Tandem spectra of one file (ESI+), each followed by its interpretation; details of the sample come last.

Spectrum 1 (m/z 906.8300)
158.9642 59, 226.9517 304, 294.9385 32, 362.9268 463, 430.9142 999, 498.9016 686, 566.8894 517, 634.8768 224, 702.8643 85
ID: Likely salt cluster ion: C13H13O26Na14+. RT 463 s.

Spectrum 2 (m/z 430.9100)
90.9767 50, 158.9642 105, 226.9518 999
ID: Likely inorganic or metal-containing ion. RT 410 s.

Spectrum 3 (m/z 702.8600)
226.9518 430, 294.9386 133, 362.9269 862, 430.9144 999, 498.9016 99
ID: Likely salt cluster ion: C10H6O16F6Na9+. RT 460 s.

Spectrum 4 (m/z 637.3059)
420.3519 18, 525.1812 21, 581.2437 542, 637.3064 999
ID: Tentatively CC(C)(C)c1ccc(OP2(=O)OCC3(CO2)COP(=O)(Oc2ccc(C(C)(C)C)cc2C(C)(C)C)OC3)c(C(C)(C)C)c1 (C33H50O8P2, [M+H]+). A better scan would help confirm this. RT 338 s.
Assigned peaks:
  637.3064 C33H51O8P2+ precursor
  581.2437 C29H43O8P2+ (loss of C4H8)
Structure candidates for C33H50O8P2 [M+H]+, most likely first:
  CC(C)(C)c1ccc(OP2(=O)OCC3(CO2)COP(=O)(Oc2ccc(C(C)(C)C)cc2C(C)(C)C)OC3)c(C(C)(C)C)c1: 0.60
  not listed: 0.40

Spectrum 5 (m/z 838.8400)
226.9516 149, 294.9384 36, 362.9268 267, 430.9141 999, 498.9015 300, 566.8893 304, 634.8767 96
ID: Likely salt cluster ion: C12H8O20F6Na11+. RT 462 s.

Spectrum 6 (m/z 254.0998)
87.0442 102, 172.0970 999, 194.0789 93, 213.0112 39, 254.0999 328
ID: Tentatively 2-[acetyl(2-acetyloxyethyl)amino]ethyl acetate, CC(=O)OCCN(CCOC(C)=O)C(C)=O (C10H17NO5, [M+Na]+). Likely class: Carboxylic acids and derivatives. RT 413 s.
Assigned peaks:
  254.0999 C10H17NNaO5+ precursor
  194.0789 C8H13NNaO3+ (loss of C2H4O2)
  172.0970 C8H14NO3+ (loss of C2H3NaO2)
  87.0442 C4H7O2+
Structure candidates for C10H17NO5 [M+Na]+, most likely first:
  2-[acetyl(2-acetyloxyethyl)amino]ethyl acetate, CC(=O)OCCN(CCOC(C)=O)C(C)=O: 0.63
  not listed: 0.37

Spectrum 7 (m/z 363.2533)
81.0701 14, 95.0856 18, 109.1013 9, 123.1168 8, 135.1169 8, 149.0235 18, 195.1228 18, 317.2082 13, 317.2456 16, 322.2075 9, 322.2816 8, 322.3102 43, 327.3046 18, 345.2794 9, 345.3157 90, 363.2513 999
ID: Tentative composition C22H35O4+. The call may need more than this one scan. RT 346 s.

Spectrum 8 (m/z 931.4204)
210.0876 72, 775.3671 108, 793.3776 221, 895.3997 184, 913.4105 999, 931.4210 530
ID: Losses from the precursor: H2O to 913.4105, 2 H2O to 895.3997. RT 230 s.

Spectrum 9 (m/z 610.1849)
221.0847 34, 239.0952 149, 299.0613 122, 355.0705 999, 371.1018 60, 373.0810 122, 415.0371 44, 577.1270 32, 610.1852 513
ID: Likely siloxane background ion. RT 438 s.

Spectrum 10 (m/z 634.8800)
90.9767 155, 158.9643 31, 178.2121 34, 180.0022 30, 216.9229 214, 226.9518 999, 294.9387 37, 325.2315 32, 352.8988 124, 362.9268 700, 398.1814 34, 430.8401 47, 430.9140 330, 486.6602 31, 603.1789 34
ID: Likely inorganic or metal-containing ion. RT 464 s.

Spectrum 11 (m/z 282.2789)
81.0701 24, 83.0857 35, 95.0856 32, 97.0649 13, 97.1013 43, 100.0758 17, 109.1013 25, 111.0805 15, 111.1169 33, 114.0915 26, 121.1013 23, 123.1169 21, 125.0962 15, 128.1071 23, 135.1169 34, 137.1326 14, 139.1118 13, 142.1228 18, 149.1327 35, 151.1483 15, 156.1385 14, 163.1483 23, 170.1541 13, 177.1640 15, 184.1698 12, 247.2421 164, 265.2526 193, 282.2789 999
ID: Tentatively the lipid FA 18:1 amide (C18H35NO, [M+H]+). RT 340 s.
Assigned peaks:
  282.2789 C18H36NO+ precursor
  265.2526 C18H33O+ (loss of NH3)
  247.2421 C18H31+ (loss of H2O + NH3)
  184.1698 C11H22NO+ (loss of C7H14)
  170.1541 C10H20NO+
  156.1385 C9H18NO+
  151.1483 C11H19+
  149.1327 C11H17+
  142.1228 C8H16NO+
  139.1118 C9H15O+
  137.1326 C10H17+
  135.1169 C10H15+
  128.1071 C7H14NO+
  125.0962 C8H13O+
  123.1169 C9H15+
  121.1013 C9H13+
  114.0915 C6H12NO+
  111.1169 C8H15+
  111.0805 C7H11O+
  109.1013 C8H13+
  100.0758 C5H10NO+
  97.1013 C7H13+
  97.0649 C6H9O+
  95.0856 C7H11+
  83.0857 C6H11+
  81.0701 C6H9+

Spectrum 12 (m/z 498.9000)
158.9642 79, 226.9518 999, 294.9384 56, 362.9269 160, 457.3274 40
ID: Likely inorganic or metal-containing ion. RT 434 s.

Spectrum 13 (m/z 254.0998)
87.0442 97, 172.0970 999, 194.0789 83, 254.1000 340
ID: Tentatively 2-[acetyl(2-acetyloxyethyl)amino]ethyl acetate, CC(=O)OCCN(CCOC(C)=O)C(C)=O (C10H17NO5, [M+Na]+). Likely class: Carboxylic acids and derivatives. RT 461 s.
Assigned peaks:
  254.1000 C10H17NNaO5+ precursor
  194.0789 C8H13NNaO3+ (loss of C2H4O2)
  172.0970 C8H14NO3+ (loss of C2H3NaO2)
  87.0442 C4H7O2+
Structure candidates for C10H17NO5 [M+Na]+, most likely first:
  2-[acetyl(2-acetyloxyethyl)amino]ethyl acetate, CC(=O)OCCN(CCOC(C)=O)C(C)=O: 0.63
  not listed: 0.37

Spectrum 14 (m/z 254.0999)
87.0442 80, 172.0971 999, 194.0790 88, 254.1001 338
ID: Tentatively 2-[acetyl(2-acetyloxyethyl)amino]ethyl acetate, CC(=O)OCCN(CCOC(C)=O)C(C)=O (C10H17NO5, [M+Na]+). Likely class: Carboxylic acids and derivatives. RT 343 s.
Assigned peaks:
  254.1001 C10H17NNaO5+ precursor
  194.0790 C8H13NNaO3+ (loss of C2H4O2)
  172.0971 C8H14NO3+ (loss of C2H3NaO2)
  87.0442 C4H7O2+
Structure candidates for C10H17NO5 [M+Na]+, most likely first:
  2-[acetyl(2-acetyloxyethyl)amino]ethyl acetate, CC(=O)OCCN(CCOC(C)=O)C(C)=O: 0.64
  not listed: 0.36

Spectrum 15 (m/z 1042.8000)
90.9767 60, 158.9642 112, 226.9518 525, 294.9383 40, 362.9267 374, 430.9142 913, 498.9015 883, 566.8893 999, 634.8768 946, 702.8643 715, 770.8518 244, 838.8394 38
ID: Likely salt cluster ion: C15H13O28F3Na15+. RT 463 s.

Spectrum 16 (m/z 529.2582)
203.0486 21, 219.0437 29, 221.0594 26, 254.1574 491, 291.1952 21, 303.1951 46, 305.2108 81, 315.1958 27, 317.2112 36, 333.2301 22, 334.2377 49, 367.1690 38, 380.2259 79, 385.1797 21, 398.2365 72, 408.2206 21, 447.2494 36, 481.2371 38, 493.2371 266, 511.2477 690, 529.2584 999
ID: Formula candidates: C25H41N2O8S+ (score 0.44, explains 100%). Losses from the precursor: H2O to 511.2477, 2 H2O to 493.2371. RT 254 s.

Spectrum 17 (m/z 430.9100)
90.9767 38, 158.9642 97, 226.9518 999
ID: Likely inorganic or metal-containing ion. RT 458 s.

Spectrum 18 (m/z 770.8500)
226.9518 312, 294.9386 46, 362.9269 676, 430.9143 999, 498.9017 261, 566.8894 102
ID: Likely salt cluster ion: C11H7O18F6Na10+. RT 460 s.

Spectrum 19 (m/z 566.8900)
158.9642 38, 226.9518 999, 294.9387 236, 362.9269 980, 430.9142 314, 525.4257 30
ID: Likely inorganic or metal-containing ion. RT 444 s.

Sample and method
Sample origin: Methylobacter tundripaludum
Mass spectrometer: Q-Exactive
Preparation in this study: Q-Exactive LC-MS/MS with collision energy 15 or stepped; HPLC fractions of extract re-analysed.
Sample metadata: method: collision energy 15
Data set: Methylobacter Natural Product Discovery
